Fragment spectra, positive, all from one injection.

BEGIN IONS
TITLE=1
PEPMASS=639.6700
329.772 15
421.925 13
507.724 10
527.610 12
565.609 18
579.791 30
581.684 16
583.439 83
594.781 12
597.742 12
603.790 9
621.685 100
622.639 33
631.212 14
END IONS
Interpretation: Reads as inorganic or metal-containing ion. RT 2447 s.

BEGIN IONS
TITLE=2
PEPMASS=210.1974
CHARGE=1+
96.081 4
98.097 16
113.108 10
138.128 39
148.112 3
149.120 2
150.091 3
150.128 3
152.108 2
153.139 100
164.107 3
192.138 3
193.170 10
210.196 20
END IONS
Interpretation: C12H24N3+; most likely C12H23N3 as [M+H]+. No structure assigned. RT 2463 s.
Peak assignments: 96.081 = C6H10N+; 98.097 = C6H12N+; 113.108 = C6H13N2+ (C6H11N lost); 138.128 = C9H16N+ (C3H8N2 lost); 153.139 = C9H17N2+ (C3H7N lost); 193.170 = C12H21N2+ (NH3 lost); 210.196 = C12H24N3+ (precursor)

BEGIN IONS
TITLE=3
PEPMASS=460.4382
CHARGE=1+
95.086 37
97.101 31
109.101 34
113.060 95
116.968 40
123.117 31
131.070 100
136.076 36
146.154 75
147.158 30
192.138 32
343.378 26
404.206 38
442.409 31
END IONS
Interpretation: Small ions: 146.154 C8H20NO+, 136.076 C8H10NO+, 123.117 C9H15+, 113.060 C6H9O2+, 109.101 C8H13+, 97.101 C7H13+, 95.086 C7H11+. RT 2468 s.

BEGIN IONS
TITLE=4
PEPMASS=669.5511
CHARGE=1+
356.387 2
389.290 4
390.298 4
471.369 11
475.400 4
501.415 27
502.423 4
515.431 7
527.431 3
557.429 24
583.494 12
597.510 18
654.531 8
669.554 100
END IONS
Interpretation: Reads as inorganic or metal-containing ion. This scan alone may not settle the call. RT 2454 s.

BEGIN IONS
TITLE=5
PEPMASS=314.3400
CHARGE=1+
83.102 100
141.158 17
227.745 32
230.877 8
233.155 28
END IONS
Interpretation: Best ion formula, uncertain: C20H44NO+. This scan alone may not settle the call. Much of the strong signal is not assigned to this ion. RT 2472 s.

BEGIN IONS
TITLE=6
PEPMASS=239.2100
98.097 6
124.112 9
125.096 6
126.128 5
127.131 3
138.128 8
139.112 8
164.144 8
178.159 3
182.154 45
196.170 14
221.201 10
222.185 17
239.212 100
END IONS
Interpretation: C14H27N2O+; most likely C14H26N2O as [M+H]+. No structure assigned. RT 2461 s.
Peak assignments: 98.097 = C6H12N+; 124.112 = C8H14N+; 125.096 = C8H13O+; 126.128 = C8H16N+; 138.128 = C9H16N+; 139.112 = C9H15O+; 164.144 = C11H18N+ (C3H9NO lost); 178.159 = C12H20N+ (C2H7NO lost); 182.154 = C11H20NO+ (C3H7N lost); 196.170 = C12H22NO+ (C2H5N lost); 221.201 = C14H25N2+ (H2O lost); 222.185 = C14H24NO+ (NH3 lost); 239.212 = C14H27N2O+ (precursor)

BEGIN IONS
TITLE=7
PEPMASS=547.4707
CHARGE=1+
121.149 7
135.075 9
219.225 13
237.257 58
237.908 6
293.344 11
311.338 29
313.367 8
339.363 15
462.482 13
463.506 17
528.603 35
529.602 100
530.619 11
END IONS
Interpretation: The ion is C35H63O4+. This scan alone may not settle the call. RT 2460 s.

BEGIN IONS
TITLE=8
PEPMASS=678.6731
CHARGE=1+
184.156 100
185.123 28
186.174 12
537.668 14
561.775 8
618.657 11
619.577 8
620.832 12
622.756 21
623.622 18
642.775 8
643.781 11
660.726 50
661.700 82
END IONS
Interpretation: Reads as inorganic or metal-containing ion. RT 2456 s.

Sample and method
Source: Homo sapiens
MS platform: LTQ Orbitrap Velos
This injection: time: 12 h; treatment: icMERS-CoV infection; method: lipidomics LC-MS/MS positive mode, HSS T3 column, LTQ Orbitrap Velos; material: primary human airway epithelial cells
Dataset: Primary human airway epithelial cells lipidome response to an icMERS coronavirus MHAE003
